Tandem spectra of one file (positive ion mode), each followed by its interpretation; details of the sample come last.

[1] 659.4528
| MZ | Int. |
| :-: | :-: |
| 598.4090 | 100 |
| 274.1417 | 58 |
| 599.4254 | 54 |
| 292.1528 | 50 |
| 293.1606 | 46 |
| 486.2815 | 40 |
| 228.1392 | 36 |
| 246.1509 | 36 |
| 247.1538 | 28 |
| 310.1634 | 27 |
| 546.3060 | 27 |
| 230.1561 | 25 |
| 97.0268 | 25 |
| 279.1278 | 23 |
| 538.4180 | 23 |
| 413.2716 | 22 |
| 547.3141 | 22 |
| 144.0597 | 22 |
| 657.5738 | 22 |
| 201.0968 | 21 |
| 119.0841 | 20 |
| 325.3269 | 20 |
Unassigned. Elutes at 10.1 min.

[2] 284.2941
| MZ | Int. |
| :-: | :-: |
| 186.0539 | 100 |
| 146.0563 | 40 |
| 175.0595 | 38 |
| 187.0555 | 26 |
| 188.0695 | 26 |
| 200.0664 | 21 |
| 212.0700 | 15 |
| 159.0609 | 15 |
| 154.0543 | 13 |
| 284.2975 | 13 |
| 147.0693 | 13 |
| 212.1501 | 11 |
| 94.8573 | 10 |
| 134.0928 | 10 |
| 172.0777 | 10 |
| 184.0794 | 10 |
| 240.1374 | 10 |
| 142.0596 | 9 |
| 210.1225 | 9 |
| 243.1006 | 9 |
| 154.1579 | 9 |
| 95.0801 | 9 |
Best ion formula, uncertain: C18H38NO+. Much of the strong signal is not assigned to this ion. Elutes at 10.1 min.

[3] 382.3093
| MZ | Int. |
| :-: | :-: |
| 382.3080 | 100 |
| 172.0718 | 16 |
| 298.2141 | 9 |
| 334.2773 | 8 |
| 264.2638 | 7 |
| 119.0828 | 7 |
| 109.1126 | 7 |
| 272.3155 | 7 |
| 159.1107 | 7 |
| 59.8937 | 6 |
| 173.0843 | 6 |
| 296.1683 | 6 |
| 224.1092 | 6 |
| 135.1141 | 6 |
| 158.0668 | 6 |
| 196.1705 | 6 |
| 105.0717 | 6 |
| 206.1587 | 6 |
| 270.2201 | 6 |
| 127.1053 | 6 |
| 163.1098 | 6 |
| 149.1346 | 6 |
Best ion formula, uncertain: C26H40NO+. A better scan would help confirm this. Elutes at 8.8 min.

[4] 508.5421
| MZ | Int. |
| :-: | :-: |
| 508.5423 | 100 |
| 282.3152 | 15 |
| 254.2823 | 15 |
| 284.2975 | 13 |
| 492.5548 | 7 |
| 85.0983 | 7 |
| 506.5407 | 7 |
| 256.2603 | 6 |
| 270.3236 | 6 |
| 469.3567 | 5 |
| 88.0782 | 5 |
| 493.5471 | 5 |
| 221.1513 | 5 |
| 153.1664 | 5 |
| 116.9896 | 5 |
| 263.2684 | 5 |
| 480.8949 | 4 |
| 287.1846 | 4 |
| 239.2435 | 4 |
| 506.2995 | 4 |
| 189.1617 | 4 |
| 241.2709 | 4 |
Best ion formula, uncertain: C34H70NO+. A better scan would help confirm this. Elutes at 12.1 min.

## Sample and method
Species: Pseudomonas aeruginosa
MS platform: maXis
Strain: PA14
Treatment: no bicarbonate (control)
Study: Bicarbonate and Pseudomonas 3D
